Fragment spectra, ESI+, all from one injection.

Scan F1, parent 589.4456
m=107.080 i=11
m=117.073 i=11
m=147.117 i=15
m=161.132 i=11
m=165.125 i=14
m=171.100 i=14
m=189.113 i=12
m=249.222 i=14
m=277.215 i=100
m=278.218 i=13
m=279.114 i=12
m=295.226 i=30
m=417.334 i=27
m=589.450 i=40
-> Ion formula probably C36H61O6+. tR 5.7 min.

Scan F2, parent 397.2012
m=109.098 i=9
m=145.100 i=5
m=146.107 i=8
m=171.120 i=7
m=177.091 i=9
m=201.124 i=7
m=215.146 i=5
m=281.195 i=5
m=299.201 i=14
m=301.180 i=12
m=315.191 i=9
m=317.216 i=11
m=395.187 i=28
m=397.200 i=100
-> Ion formula probably C24H29O5+. This ion alone may not settle the call. tR 3.9 min.

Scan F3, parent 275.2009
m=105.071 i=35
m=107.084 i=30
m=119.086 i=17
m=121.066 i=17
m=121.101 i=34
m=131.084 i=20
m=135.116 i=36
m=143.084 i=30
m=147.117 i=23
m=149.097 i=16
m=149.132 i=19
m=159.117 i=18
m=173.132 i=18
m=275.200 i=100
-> Peaks explained: 149.132 C11H17+, 147.117 C11H15+, 135.116 C10H15+, 121.101 C9H13+. The ion is C18H27O2+. tR 5.5 min.

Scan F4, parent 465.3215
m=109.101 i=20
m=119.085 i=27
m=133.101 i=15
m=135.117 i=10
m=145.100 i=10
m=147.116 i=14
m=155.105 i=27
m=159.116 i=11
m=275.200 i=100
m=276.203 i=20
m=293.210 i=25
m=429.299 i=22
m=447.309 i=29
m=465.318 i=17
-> Losses from the precursor: H2O to 447.309, 2 H2O to 429.299. Ion formula probably C27H45O6+. tR 5.0 min.
Possible structures (probability): CC(C)(O)C1CCC(C)(C2CCC(C)(C3CCC(C4(C)CCC(C5(C)CCC(O)O5)O4)O3)O2)O1 as [M+H-H2O]+, p=0.05; CCC(O)C(C)C1OC1CC(C)C=CC=C(C)C1OC(=O)CC(O)CCCC(O)C=CC1C as [M+H]+, p=0.05; not listed, p=0.90

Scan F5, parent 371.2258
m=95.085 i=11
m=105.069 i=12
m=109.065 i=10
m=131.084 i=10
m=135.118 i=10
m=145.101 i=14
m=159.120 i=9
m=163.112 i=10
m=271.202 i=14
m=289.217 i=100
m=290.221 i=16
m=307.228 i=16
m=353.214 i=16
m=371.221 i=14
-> Losses from the precursor: H2O to 353.214. Ion formula probably C20H35O4S+. tR 3.0 min.

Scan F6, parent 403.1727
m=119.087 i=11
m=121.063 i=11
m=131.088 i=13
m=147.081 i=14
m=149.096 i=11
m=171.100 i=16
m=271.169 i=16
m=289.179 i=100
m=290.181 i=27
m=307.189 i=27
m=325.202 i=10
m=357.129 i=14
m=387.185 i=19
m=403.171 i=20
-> Losses from the precursor: C2H6O to 357.129. Ion formula probably C20H28NaO7+. tR 3.1 min.

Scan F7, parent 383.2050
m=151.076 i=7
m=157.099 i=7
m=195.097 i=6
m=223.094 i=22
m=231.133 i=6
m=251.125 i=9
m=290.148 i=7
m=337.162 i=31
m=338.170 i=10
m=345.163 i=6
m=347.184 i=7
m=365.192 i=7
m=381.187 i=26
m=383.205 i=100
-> Losses from the precursor: H2O to 365.192, 2 H2O to 347.184, C2H6O to 337.162. No confident formula. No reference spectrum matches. tR 2.9 min.

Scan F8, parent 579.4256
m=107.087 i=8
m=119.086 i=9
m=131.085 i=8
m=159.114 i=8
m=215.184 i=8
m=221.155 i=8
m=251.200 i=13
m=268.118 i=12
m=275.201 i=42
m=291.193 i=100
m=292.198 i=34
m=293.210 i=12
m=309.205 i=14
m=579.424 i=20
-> Fragments with one fitting formula: 131.085 C10H11+, 119.086 C9H11+. No confident formula. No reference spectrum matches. tR 4.9 min.

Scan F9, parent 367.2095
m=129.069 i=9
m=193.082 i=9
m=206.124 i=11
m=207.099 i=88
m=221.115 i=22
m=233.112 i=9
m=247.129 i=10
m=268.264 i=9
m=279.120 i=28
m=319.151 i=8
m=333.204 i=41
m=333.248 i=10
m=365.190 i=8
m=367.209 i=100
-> Tentatively the lipid FA 18:2;O4 (C18H32O6, [M+Na]+). tR 3.7 min.

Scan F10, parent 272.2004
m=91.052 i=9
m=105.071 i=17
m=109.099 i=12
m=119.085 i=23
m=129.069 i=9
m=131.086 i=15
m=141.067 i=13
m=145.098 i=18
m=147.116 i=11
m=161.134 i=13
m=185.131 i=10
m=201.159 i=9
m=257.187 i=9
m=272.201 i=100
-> Fragments: 147.116 C11H15+, 131.086 C10H11+, 119.085 C9H11+. The ion is C18H26NO+. tR 4.7 min.

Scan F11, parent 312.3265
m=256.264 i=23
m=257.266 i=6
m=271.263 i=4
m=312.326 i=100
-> Losses from the precursor: C4H8 to 256.264. Likely formula C20H41NO ([M+H]+, ion C20H42NO+). tR 9.3 min.
Possible structures for C20H41NO [M+H]+ (probability): N-tert-butylhexadecanamide, CCCCCCCCCCCCCCCC(=O)NC(C)(C)C, p=0.26; Palmitamide, N-isobutyl-, CCCCCCCCCCCCCCCC(=O)NCC(C)C, p=0.07; N-butylhexadecanamide, CCCCCCCCCCCCCCCC(=O)NCCCC, p=0.06; not listed, p=0.61

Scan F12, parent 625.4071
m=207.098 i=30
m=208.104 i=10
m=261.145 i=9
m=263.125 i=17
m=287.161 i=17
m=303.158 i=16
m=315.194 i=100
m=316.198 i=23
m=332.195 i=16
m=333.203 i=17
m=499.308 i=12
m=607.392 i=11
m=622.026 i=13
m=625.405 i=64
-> Tentative formulas, best first: C33H57N2O9+, score 0.09. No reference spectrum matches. tR 5.0 min.

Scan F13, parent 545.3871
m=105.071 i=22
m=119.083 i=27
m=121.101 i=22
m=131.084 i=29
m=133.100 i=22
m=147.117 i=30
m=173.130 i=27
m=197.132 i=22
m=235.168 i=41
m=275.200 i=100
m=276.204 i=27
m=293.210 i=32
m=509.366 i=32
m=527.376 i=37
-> Losses from the precursor: H2O to 527.376, 2 H2O to 509.366. Ion formula probably C33H53O6+. tR 5.0 min.
Possible structures for C33H52O6 [M+H]+ (probability): C=CC=CC(C)C1OC(=O)C=CC=CC(C)C(O)CC(O)C=CC(C)C(O)C(C)C=C(C)CC(C)C(O)C1C, p=0.32; C=C(C=CC=C(CO)C1CCC2(C(CCCO)C(=C(C)C=O)C(CCCO)CC2(C)O)C1O)CCC=C(C)C, p=0.04; not listed, p=0.64

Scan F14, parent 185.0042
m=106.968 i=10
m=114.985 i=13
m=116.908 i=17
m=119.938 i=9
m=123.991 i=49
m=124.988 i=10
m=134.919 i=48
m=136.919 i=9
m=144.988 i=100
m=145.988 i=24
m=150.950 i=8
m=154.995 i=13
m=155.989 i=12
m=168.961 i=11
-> Likely inorganic or metal-containing ion. tR 1.3 min.

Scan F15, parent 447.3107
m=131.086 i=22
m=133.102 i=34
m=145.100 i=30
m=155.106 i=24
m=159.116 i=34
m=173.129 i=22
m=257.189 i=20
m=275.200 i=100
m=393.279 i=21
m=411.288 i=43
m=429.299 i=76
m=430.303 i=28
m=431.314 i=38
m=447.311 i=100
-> Losses from the precursor: H2O to 429.299, 2 H2O to 411.288, 3 H2O to 393.279. Ion formula probably C27H43O5+. tR 5.0 min.

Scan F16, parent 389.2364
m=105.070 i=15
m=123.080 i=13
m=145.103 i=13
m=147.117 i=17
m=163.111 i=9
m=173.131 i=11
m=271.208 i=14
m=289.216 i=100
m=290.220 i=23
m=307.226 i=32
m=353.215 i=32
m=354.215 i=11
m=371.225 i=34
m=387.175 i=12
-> Losses from the precursor: H2O to 371.225, 2 H2O to 353.215. Fragments with one fitting formula: 147.117 C11H15+, 105.070 C8H9+. No confident formula. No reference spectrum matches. tR 3.0 min.

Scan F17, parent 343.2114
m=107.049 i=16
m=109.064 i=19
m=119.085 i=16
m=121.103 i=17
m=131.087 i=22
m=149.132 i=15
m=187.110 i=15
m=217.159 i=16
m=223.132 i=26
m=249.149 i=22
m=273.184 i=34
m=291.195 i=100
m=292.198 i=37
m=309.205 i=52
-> The ion is C18H31O6+. This ion alone may not settle the call. tR 3.3 min.

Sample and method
Sample origin: Cyanobacteria
Mass spectrometer: maXis
Data set: Cyanobacteria Plate 32 33 34
